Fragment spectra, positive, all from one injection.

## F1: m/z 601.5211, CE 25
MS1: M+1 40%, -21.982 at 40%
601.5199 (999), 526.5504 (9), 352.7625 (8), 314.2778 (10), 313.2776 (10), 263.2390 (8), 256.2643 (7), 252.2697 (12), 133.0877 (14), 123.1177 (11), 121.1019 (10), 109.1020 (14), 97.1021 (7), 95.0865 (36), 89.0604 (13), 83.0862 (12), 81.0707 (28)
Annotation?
Fragments with one fitting formula: 133.0877 C6H13O3+, 123.1177 C9H15+, 121.1019 C9H13+, 109.1020 C8H13+, 97.1021 C7H13+, 95.0865 C7H11+, 89.0604 C4H9O2+, 83.0862 C6H11+, 81.0707 C6H9+. Commonly read as 133.0877 (polyethylene glycol unit), 89.0604 (polyethylene glycol unit), though other structures fit. tR 12.6 min.

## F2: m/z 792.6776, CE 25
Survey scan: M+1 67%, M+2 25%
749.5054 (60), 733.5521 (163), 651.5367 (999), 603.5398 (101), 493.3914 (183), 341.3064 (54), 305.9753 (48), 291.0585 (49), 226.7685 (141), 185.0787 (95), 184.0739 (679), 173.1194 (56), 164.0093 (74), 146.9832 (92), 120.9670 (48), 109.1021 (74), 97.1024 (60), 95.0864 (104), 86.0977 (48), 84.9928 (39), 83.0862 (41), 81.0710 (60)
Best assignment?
Fragments with one fitting formula: 173.1194 C9H17O3+, 109.1021 C8H13+, 97.1024 C7H13+, 95.0864 C7H11+, 81.0710 C6H9+. tR 12.2 min.

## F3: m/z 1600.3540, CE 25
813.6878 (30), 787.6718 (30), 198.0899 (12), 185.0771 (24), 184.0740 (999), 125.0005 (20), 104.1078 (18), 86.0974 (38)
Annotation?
Likely the lipid SM 40:0;O2 (C45H93N2O6P, [2M+Na]+). This ion alone may not settle the call. (p = 0.83). tR 12.5 min.

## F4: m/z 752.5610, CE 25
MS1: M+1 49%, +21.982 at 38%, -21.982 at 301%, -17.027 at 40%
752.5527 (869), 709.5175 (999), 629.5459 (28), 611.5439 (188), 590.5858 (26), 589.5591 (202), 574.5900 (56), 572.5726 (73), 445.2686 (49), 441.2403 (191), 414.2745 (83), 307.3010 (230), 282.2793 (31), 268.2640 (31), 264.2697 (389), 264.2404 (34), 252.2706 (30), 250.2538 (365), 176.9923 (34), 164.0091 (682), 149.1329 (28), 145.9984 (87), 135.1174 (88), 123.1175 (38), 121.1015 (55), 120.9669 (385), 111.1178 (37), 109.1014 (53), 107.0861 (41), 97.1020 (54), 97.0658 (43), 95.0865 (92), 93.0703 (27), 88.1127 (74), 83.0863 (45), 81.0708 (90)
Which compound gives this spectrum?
Mass differences fit C2H8NO4P to 611.5439. Fragments with one fitting formula: 135.1174 C10H15+, 97.1020 C7H13+, 95.0865 C7H11+, 88.1127 C5H14N+, 81.0708 C6H9+. tR 12.3 min.

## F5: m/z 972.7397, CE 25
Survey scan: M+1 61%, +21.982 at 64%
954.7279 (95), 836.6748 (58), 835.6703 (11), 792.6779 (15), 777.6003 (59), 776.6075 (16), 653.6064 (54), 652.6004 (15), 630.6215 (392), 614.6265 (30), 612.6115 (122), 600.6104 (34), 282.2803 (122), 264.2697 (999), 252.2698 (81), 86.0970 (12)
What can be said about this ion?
The ion is C54H102NO13+. tR 12.4 min.

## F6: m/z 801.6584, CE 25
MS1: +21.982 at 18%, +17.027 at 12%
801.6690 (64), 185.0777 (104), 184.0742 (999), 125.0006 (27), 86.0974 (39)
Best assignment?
Likely the lipid PC O-38:2 (C46H90NO7P, [M+H]+). The selected precursor is its M+1 isotope peak. (p = 0.83). tR 12.3 min.

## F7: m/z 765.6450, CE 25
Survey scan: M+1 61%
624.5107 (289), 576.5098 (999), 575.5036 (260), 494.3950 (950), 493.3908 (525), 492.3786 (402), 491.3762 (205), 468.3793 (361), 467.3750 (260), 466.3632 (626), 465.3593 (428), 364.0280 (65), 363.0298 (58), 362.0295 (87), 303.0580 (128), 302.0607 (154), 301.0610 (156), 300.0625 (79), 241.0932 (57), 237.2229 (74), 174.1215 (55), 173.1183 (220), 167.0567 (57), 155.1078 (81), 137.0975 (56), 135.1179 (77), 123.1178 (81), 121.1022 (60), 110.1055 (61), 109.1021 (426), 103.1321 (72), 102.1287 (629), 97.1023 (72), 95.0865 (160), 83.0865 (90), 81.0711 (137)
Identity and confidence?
Ion formula probably C46H86NO7+. The selected precursor is its M+1 isotope peak. tR 12.2 min.

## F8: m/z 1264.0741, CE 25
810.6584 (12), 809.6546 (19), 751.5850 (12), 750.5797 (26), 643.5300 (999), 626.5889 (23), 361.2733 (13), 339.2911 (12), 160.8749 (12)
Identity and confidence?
The ion is C78H144NaO10+. This ion alone may not settle the call. Much of the strong signal is not assigned to this ion. tR 12.5 min.

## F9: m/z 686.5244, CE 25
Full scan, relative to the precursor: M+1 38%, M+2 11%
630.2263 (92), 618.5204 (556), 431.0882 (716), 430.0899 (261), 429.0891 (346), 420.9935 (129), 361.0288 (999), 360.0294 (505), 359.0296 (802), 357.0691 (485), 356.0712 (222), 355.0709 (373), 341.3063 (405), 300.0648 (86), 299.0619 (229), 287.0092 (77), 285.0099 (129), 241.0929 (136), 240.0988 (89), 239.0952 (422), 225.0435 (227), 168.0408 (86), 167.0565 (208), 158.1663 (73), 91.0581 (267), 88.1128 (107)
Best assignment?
Fragments with one fitting formula: 158.1663 C8H20N3+, 88.1128 C5H14N+. tR 12.7 min.

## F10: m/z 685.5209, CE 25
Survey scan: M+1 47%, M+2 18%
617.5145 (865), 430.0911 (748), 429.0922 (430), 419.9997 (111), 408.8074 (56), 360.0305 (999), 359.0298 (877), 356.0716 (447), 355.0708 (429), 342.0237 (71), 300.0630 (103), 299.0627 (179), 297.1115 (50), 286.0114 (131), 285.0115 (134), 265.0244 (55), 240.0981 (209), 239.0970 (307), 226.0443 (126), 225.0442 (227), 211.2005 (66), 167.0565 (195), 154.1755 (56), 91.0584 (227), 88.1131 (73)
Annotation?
The ion is C41H74KO5+. This ion alone may not settle the call. tR 12.7 min.

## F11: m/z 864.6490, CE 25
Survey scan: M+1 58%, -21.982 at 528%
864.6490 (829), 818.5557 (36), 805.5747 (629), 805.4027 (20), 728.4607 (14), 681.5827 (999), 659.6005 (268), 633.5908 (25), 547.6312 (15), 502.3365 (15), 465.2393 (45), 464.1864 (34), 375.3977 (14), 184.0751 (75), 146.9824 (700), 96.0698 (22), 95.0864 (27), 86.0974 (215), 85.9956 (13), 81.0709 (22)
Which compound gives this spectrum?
Likely formula C48H92NO8P ([M+Na]+, ion C48H92NNaO8P+). Likely class: Glycerophospholipids. (p = 0.87). tR 12.7 min.
Assigned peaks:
864.6490 C48H92NNaO8P+ (precursor)
146.9824 C2H5NaO4P+
86.0974 C5H12N+

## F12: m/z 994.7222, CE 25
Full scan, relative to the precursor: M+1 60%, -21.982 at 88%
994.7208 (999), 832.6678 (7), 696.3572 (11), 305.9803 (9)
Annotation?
The ion is C54H101NNaO13+. This ion alone may not settle the call. tR 12.4 min.

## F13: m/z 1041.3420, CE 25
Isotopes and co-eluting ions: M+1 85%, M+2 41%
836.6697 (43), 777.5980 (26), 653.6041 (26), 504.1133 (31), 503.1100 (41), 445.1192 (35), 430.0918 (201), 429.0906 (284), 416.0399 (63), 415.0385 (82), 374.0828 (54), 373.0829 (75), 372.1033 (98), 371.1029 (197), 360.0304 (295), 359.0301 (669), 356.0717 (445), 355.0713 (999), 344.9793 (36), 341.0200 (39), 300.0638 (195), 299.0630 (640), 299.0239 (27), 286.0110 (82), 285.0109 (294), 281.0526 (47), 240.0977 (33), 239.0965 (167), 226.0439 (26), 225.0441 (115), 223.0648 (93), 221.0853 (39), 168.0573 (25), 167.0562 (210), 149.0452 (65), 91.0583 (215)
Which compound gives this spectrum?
Likely siloxane background ion. (p = 0.95). tR 12.6 min.

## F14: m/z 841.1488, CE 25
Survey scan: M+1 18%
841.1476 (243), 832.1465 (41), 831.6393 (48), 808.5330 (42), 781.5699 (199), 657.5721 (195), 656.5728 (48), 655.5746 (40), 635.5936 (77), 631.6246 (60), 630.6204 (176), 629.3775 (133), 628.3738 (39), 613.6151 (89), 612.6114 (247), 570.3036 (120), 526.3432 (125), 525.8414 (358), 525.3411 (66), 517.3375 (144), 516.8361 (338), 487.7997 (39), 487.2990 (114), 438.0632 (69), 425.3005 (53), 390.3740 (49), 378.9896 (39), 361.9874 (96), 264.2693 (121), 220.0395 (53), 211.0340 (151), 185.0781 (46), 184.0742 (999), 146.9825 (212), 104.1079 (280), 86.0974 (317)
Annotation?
Fragments with one fitting formula: 104.1079 C5H14NO+, 86.0974 C5H12N+. Commonly read as 104.1079 (choline), though other structures fit. tR 12.4 min.

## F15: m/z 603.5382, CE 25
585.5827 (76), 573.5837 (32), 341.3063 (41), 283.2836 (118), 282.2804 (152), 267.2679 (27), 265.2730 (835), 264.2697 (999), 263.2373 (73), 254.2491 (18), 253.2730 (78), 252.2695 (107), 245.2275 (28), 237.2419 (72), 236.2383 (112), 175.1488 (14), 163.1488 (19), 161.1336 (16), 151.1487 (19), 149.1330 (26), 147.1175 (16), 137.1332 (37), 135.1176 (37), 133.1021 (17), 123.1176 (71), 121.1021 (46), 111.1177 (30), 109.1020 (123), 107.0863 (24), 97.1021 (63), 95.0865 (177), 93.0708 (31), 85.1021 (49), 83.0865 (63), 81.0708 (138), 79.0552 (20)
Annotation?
Fragments with one fitting formula: 123.1176 C9H15+, 109.1020 C8H13+, 97.1021 C7H13+, 95.0865 C7H11+, 83.0865 C6H11+, 81.0708 C6H9+. The spectrum may be mixed. tR 12.7 min.

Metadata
Acquired on: Thermo Q Exactive Plus Orbitrap
Run type: pooled QC
Method: positive mode, reversed phase C18
This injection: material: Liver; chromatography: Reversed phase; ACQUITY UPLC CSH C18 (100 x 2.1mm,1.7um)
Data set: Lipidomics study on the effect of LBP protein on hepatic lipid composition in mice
